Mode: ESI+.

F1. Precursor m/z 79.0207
dominant, >30% at m/z 63.9973 79.0205 [C2H7OS+ (precursor)].
intermediate, 5-30% at m/z 61.0103 [C2H5S+ (loss of H2O)] 62.0174 62.9889.
minor, <5% at m/z 46.9936 48.9736.
Identity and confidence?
Likely Dimethyl sulfoxide, C[S+](C)[O-] (C2H6OS, [M+H]+). Confidence 0.78. tR 206 s.
Candidates for C2H6OS [M+H]+, with the chance of each: Dimethyl sulfoxide, C[S+](C)[O-] 0.78; other 0.22

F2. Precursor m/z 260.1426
dominant, >30% at m/z 84.0805 [C5H10N+] 86.0959 [C5H12N+] 139.0869 [C7H11N2O+] 195.1123 [C10H15N2O2+ (loss of CH7NS)] 243.1160 [C11H19N2O2S+ (loss of NH3)].
intermediate, 5-30% at m/z 56.0495 [C3H6N+] 69.0686 70.0653 [C4H8N+] 72.0811 [C4H10N+] 82.0639 83.0598 [C4H7N2+] 84.0452 [C4H6NO+] 94.0671 104.0546 111.0548 [C5H7N2O+] 111.0899 127.0485 128.1074 [C7H14NO+] 129.1017 [C6H13N2O+] 139.0507 [C6H7N2O2+] 150.0912 [C9H12NO+] 167.0840 167.1175 [C9H15N2O+ (loss of C2H7NOS)] 177.1008 196.1163 244.1146 260.1429 [C11H22N3O2S+ (precursor)].
minor, <5% at m/z 70.0288 [C3H4NO+].
Identity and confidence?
Ion C11H22N3O2S+, likely [M+H]+ of C11H21N3O2S; structure open. Confidence 0.76. tR 196 s.
Candidates for C11H21N3O2S [M+H]+, with the chance of each: CSCCC1NC(=O)C(CCCCN)NC1=O (in silico) 0.10; other 0.90

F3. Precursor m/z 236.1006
dominant, >30% at m/z 70.0645 [C4H8N+] 84.0808 [C5H10N+] 110.0719 [C5H8N3+].
intermediate, 5-30% at m/z 56.0488 [C3H6N+] 57.0549 60.0442 [C2H6NO+] 60.0562 69.0317 [C2H6NaO+] 72.0817 [C4H10N+] 74.0231 [C2H4NO2+] 74.0599 [C3H8NO+] 81.0454 [C4H5N2+] 82.0540 83.0617 84.0435 [C4H6NO+] 85.0831 86.0957 [C5H12N+] 94.0640 102.9229 105.0444 [C6H5N2+] 120.0823 129.1039 130.0863 [C6H12NO2+].
minor, <5% at m/z 82.0643 [C5H8N+] 85.0449 119.0617 127.0858 [C6H11N2O+] 169.1719.
What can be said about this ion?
Ion C9H15N3NaO3+, likely [M+Na]+ of C9H15N3O3; structure open. Class: Carboxylic acids and derivatives. This ion alone may not settle the call. Confidence 0.89. tR 187 s.

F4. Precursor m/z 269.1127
dominant, >30% at m/z 136.0620 136.0761 [C8H10NO+].
intermediate, 5-30% at m/z 60.0439 [C2H6NO+] 70.0644 [C4H8N+] 91.0536 [C7H7+] 119.0362 [C7H5NO+•] 123.0467 137.0462 137.0644 165.0548 [C9H9O3+] 182.0811 [C9H12NO3+ (loss of C3H5NO2)] 193.0983 [C10H13N2O2+ (loss of C2H4O3)] 211.1068 252.1443.
minor, <5% at m/z 84.0442 94.0404 95.0494 [C6H7O+] 96.0444 98.0607 107.0487 109.0639 110.0719 147.0440 165.1022 195.0780 223.1091 224.1108 235.1167.
What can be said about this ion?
The ion is C12H17N2O5+. Class: Carboxylic acids and derivatives. Confidence 1.00. tR 184 s.

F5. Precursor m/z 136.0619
dominant, >30% at m/z 119.0353 [C5H3N4+ (loss of NH3)] 136.0623 [C5H6N5+ (precursor)].
intermediate, 5-30% at m/z 65.0128 [C3HN2+ (loss of C2H5N3)] 92.0258 120.0365.
minor, <5% at m/z 55.0286 [C2H3N2+ (loss of C3H3N3)] 78.9966 94.0415 105.0471 106.9920 109.0564.
Annotation?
The ion is C5H6N5+. This scan alone may not settle the call. Confidence 0.98. tR 171 s.

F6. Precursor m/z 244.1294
dominant, >30% at m/z 70.0645 [C4H8N+] 72.0806 [C4H10N+] 84.0806 [C5H10N+] 86.0961 [C5H12N+] 217.0821.
intermediate, 5-30% at m/z 56.0498 [C3H6N+] 57.0320 60.0433 69.0683 74.0596 [C3H8NO+] 84.0439 [C4H6NO+] 88.0396 [C3H6NO2+] 106.0486 127.0498 [C5H7N2O2+] 129.1026 [C6H13N2O+] 130.0865 [C6H12NO2+] 145.0971 [C6H13N2O2+ (loss of C4H5NO2)] 147.1122 [C6H15N2O2+ (loss of C4H3NO2)] 159.0776 [C6H11N2O3+ (loss of C4H7NO)] 171.0774 [C7H11N2O3+ (loss of C3H7NO)] 189.0867 [C7H13N2O4+ (loss of C3H5N)].
minor, <5% at m/z 68.0482 83.0603 87.0996 95.0601 [C5H7N2+] 102.0545 [C4H8NO2+] 129.0652 232.1382.
Which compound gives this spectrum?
Ion C10H18N3O4+, likely [M+H]+ of C10H17N3O4; structure open. Class: Carboxylic acids and derivatives. Confidence 0.79. tR 203 s.
Candidates for C10H17N3O4 [M+H]+, with the chance of each: Pro-Gln, NC(=O)CCC(NC(=O)C1CCCN1)C(=O)O 0.06; 3-acetamido-2-(pyrrolidine-2-carbonylamino)propanoic acid, CC(=O)NCC(NC(=O)C1CCCN1)C(=O)O 0.05; other 0.89

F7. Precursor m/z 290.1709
dominant, >30% at m/z 72.0801 [C4H10N+].
intermediate, 5-30% at m/z 55.0537 [C4H7+] 86.0954 102.0548 [C4H8NO2+] 120.0656 [C4H10NO3+] 130.0502 [C5H8NO3+] 143.1183 [C7H15N2O+] 171.1132 [C8H15N2O2+] 173.0927 [C7H13N2O3+] 191.1025 [C7H15N2O4+ (loss of C5H9NO)].
minor, <5% at m/z 56.0484 70.0645 73.0835 74.0584 84.0800 144.1209 157.1342.
What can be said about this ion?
[M+H]+ of C12H23N3O5; a weak lead is Val-Ala-Thr, CC(NC(=O)C(N)C(C)C)C(=O)NC(C(=O)O)C(C)O or something close to it. Confidence 0.57. tR 157 s.
Candidates for C12H23N3O5 [M+H]+, with the chance of each: Val-Ala-Thr, CC(NC(=O)C(N)C(C)C)C(=O)NC(C(=O)O)C(C)O 0.57; Ala-Val-Thr, CC(N)C(=O)NC(C(=O)NC(C(=O)O)C(C)O)C(C)C 0.03; other 0.40

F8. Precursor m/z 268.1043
dominant, >30% at m/z 136.0620 [C5H6N5+].
intermediate, 5-30% at m/z 60.0438 [C2H6NO+] 70.0647 [C4H8N+] 84.0799 [C5H10N+] 91.0540 [C7H7+] 119.0356 [C5H3N4+] 136.0760 [C8H10NO+] 137.0643 165.0552 182.0817.
minor, <5% at m/z 86.0959 97.0283 123.0463 129.1027 137.0459 [C5H5N4O+] 193.0979 223.1084.
Annotation?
Likely Adenosine, Nc1ncnc2c1ncn2C1OC(CO)C(O)C1O or a close isomer (C10H13N5O4, [M+H]+). Confidence 0.80. tR 183 s.
Candidates for C10H13N5O4 [M+H]+, with the chance of each: Adenosine, Nc1ncnc2c1ncn2C1OC(CO)C(O)C1O 0.44; Nc1nncc2c1ncn2C1(O)C(O)COC1CO 0.10; other 0.46

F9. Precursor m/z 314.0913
dominant, >30% at m/z 84.0436 [C4H6NO+].
intermediate, 5-30% at m/z 56.0486 [C3H6N+] 70.0655 [C4H8N+] 71.0614 [C3H7N2+] 72.0796 74.0045 74.0603 [C3H8NO+] 76.0219 [C2H6NS+] 76.0383 84.0803 [C5H10N+] 85.0399 [C3H5N2O+] 86.0967 [C5H12N+] 87.0553 [C3H7N2O+] 95.0251 [C4H3N2O+] 102.0551 [C4H8NO2+] 109.0524 110.0717 [C5H8N3+] 112.0517 126.0553 [C6H8NO2+] 127.0498 [C5H7N2O2+] 129.1039 130.0499 [C5H8NO3+] 131.0455 [C4H7N2O3+] 140.0187 158.0275 [C6H8NO2S+] 170.0264 [C7H8NO2S+] 185.0388 [C7H9N2O2S+] 191.0491 [C6H11N2O3S+].
Best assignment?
Tentatively 5'-Deoxy-5'-(methylsulfinyl)adenosine, C[S+]([O-])CC1OC(n2cnc3c(N)ncnc32)C(O)C1O (C11H15N5O4S, [M+H]+). Class: 5'-deoxyribonucleosides. This scan alone may not settle the call. Confidence 0.62. tR 173 s.
Candidates for C11H15N5O4S [M+H]+, with the chance of each: 5'-Deoxy-5'-(methylsulfinyl)adenosine, C[S+]([O-])CC1OC(n2cnc3c(N)ncnc32)C(O)C1O 0.62; other 0.38

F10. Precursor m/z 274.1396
dominant, >30% at m/z 70.0645 [C4H8N+] 72.0795 84.0810 [C5H10N+] 86.0956 [C5H12N+] 95.0230 112.0519 174.0953.
intermediate, 5-30% at m/z 55.0160 56.0574 60.0432 70.0291 [C3H4NO+] 71.0674 75.0622 84.0434 87.0982 96.0488 97.0288 [C5H5O2+] 99.1017 115.0856 116.0710 [C5H10NO2+] 126.0548 [C6H8NO2+] 127.0876 [C6H11N2O+] 129.1043 130.0868 [C6H12NO2+] 139.0690 181.0621 215.1020 [C9H15N2O4+ (loss of C2H5NO)] 258.1460.
What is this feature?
Best ion formula, uncertain: C11H20N3O5+. Class: Carboxylic acids and derivatives. Confidence 0.58. tR 202 s.

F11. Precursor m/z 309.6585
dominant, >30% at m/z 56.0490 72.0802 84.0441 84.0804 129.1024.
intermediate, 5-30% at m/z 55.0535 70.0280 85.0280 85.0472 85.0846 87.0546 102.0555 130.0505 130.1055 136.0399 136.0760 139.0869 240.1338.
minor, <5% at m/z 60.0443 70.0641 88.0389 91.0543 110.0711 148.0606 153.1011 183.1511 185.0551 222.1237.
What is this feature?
By mass alone: 102.0555 C4H8NO2+, 85.0280 C4H5O2+, 84.0804 C5H10N+, 84.0441 C4H6NO+, 72.0802 C4H10N+, 56.0490 C3H6N+. Often a marker: 84.0804 (lysine or pipecolate immonium), 84.0441 (glutamate or glutamine fragment); isomers are possible. tR 156 s.

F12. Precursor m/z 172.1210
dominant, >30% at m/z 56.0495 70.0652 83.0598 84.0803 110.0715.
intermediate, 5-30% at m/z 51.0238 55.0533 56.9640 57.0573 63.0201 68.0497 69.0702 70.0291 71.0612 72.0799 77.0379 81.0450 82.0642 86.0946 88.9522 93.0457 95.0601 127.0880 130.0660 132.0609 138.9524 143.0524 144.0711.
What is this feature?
By mass alone: 110.0715 C5H8N3+, 81.0450 C4H5N2+. Often a marker: 110.0715 (histidine immonium); isomers are possible. tR 189 s.

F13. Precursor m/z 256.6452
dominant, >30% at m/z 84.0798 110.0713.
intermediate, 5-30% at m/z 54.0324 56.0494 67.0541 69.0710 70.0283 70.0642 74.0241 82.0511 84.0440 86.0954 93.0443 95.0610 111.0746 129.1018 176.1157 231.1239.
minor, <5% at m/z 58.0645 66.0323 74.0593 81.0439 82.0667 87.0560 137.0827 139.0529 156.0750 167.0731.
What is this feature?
By mass alone: 56.0494 C3H6N+. tR 172 s.

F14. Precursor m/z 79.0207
dominant, >30% at m/z 63.9972 79.0204 [C2H7OS+ (precursor)].
intermediate, 5-30% at m/z 46.9938 48.9735 [HOS+ (loss of C2H6)] 61.0101 [C2H5S+ (loss of H2O)] 62.9888.
minor, <5% at m/z 62.0178.
Best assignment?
Likely Dimethyl sulfoxide, C[S+](C)[O-] (C2H6OS, [M+H]+). Confidence 0.78. tR 179 s.
Candidates for C2H6OS [M+H]+, with the chance of each: Dimethyl sulfoxide, C[S+](C)[O-] 0.78; other 0.22

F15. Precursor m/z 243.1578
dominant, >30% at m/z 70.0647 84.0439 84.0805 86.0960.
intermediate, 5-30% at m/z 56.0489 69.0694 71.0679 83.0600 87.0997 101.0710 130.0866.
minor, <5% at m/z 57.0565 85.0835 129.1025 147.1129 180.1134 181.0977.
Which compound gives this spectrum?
By mass alone: 86.0960 C5H12N+, 84.0805 C5H10N+, 83.0600 C4H7N2+, 70.0647 C4H8N+, 69.0694 C5H9+, 56.0489 C3H6N+. Often a marker: 86.0960 (leucine or isoleucine immonium), 84.0805 (lysine or pipecolate immonium), 70.0647 (proline immonium); isomers are possible. tR 175 s.

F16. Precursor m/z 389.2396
dominant, >30% at m/z 84.0804 [C5H10N+] 129.1029 [C6H13N2O+].
intermediate, 5-30% at m/z 84.0440 [C4H6NO+] 86.0958 [C5H12N+] 101.1080 [C5H13N2+] 240.1342 [C11H18N3O3+] 243.1328 258.1479.
minor, <5% at m/z 56.0493 72.0794 85.0841 130.0497 130.1067 131.1161 149.0229 201.1228 213.1242 217.0810 241.1190 241.1392 389.2396 [C17H33N4O6+ (precursor)].
Best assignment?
Ion C17H33N4O6+, likely [M+H]+ of C17H32N4O6; structure open. Confidence 0.97. tR 182 s.
Candidates for C17H32N4O6 [M+H]+, with the chance of each: Lys-Glu-Ile, CCC(C)C(NC(=O)C(CCC(=O)O)NC(=O)C(N)CCCCN)C(=O)O 0.08; Lys-Glu-Leu, CC(C)CC(NC(=O)C(CCC(=O)O)NC(=O)C(N)CCCCN)C(=O)O 0.08; other 0.84

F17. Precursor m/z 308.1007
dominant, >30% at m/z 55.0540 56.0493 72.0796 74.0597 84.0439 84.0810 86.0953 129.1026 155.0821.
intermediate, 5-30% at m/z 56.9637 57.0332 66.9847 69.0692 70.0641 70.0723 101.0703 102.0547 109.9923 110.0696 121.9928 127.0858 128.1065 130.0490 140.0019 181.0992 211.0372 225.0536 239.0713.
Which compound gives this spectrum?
Formula candidates: C10H19N3O6P+ (score 0.20, explains 65%). By mass alone: 155.0821 C7H11N2O2+, 129.1026 C6H13N2O+, 102.0547 C4H8NO2+, 101.0703 C4H9N2O+, 84.0810 C5H10N+, 84.0439 C4H6NO+, 74.0597 C3H8NO+, 57.0332 C3H5O+, 56.0493 C3H6N+, 55.0540 C4H7+. Often a marker: 84.0810 (lysine or pipecolate immonium), 84.0439 (glutamate or glutamine fragment); isomers are possible. tR 181 s.

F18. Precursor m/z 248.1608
dominant, >30% at m/z 84.0803 [C5H10N+].
intermediate, 5-30% at m/z 56.0497 [C3H6N+] 66.0456 69.0707 [C5H9+] 70.0645 [C4H8N+] 72.0793 81.0464 83.0592 86.0968 [C5H12N+] 91.0532 93.0437 94.0538 95.0547 98.1010 100.0775 107.0482 110.0723 [C5H8N3+] 111.0748 112.0874 [C5H10N3+] 116.0690 119.0892 129.1018 [C6H13N2O+] 132.0988 144.1010 166.0616 201.1216 202.1259 235.0824.
Which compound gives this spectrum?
Best ion formula, uncertain: C10H22N3O4+. Class: Carboxylic acids and derivatives. This scan alone may not settle the call. Confidence 0.79. tR 171 s.

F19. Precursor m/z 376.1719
dominant, >30% at m/z 72.0804 [C4H10N+] 84.0446 [C4H6NO+] 201.1236 [C9H17N2O3+].
intermediate, 5-30% at m/z 55.0541 [C4H7+] 70.0634 86.0957 [C5H12N+] 102.0558 [C4H8NO2+] 129.1010 130.0496 [C5H8NO3+] 147.1133 [C6H15N2O2+] 183.1131 [C9H15N2O2+] 229.1194 [C10H17N2O4+] 241.0826 [C10H13N2O5+] 259.0923 [C10H15N2O6+].
minor, <5% at m/z 58.0655 73.0859 147.0764 148.0623 155.0329 156.1021 164.0620 172.0587 195.0761 [C9H11N2O3+] 213.0854 215.1405 260.0946 275.1266 370.1270.
Identity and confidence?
[M+H]+ of C15H25N3O8; a weak lead is Val-Glu-Glu, CC(C)C(N)C(=O)NC(CCC(=O)O)C(=O)NC(CCC(=O)O)C(=O)O or something close to it. Class: Polypeptides. Confidence 0.52. tR 166 s.
Candidates for C15H25N3O8 [M+H]+, with the chance of each: Val-Glu-Glu, CC(C)C(N)C(=O)NC(CCC(=O)O)C(=O)NC(CCC(=O)O)C(=O)O 0.36; other 0.64

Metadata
Sample origin: Pseudomonas aeruginosa
Acquired on: timsTOF Pro
Study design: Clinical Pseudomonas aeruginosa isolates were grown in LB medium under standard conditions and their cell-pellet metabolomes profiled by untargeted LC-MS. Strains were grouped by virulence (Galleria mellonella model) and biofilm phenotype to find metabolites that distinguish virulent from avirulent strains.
Sample: time: grown to OD600 about 2; medium: LB medium; material: bacterial cell pellet; method: reversed-phase C18 LC-MS, ESI positive, timsTOF Pro; strain: isolate F2165; extract: methanol
Data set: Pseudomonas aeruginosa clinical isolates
